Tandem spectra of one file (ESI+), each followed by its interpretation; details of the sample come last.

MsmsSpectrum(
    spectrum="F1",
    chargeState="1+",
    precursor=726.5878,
    peaks={86.097: (93, "C5H12N+"), 181.049: (92, "C9H9O4+"), 184.073: 36, 209.081: (88, "C11H13O4+"), 253.071: (1000, "C12H13O6+"), 271.081: 38, 309.133: (413, "C16H21O6+"), 327.144: (349, "C16H23O7+"), 439.270: 52, 542.490: 34, 543.495: 130, 666.484: 59, 667.487: 418}
)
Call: Ion formula probably C42H80NO8+. A better scan would help confirm this. Estimated probability 0.80. Observed at 17.6 min.

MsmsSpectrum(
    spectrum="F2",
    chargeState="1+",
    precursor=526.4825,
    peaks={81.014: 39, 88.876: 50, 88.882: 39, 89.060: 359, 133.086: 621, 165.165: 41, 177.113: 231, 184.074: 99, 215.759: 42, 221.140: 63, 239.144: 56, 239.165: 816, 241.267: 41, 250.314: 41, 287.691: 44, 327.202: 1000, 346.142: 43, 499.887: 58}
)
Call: By mass alone: 133.086 C6H13O3+, 89.060 C4H9O2+. Commonly read as 133.086 (polyethylene glycol unit), 89.060 (polyethylene glycol unit), though other structures fit. Observed at 17.6 min.

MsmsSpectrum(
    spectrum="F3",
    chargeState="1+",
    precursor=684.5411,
    peaks={71.086: (66, "C5H11+"), 184.073: 36, 221.044: (221, "C11H9O5+"), 239.055: (1000, "C11H11O6+"), 257.066: (393, "C11H13O7+"), 295.118: (250, "C15H19O6+"), 313.128: (478, "C15H21O7+"), 351.180: (76, "C19H27O6+"), 369.191: (92, "C19H29O7+"), 425.254: 263, 537.379: 53}
)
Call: Ion formula probably C39H74NO8+. Estimated probability 0.65. Observed at 17.5 min.

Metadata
Mass spectrometer: Q Exactive
Run type: standard
Material: lipid standard mix
Title: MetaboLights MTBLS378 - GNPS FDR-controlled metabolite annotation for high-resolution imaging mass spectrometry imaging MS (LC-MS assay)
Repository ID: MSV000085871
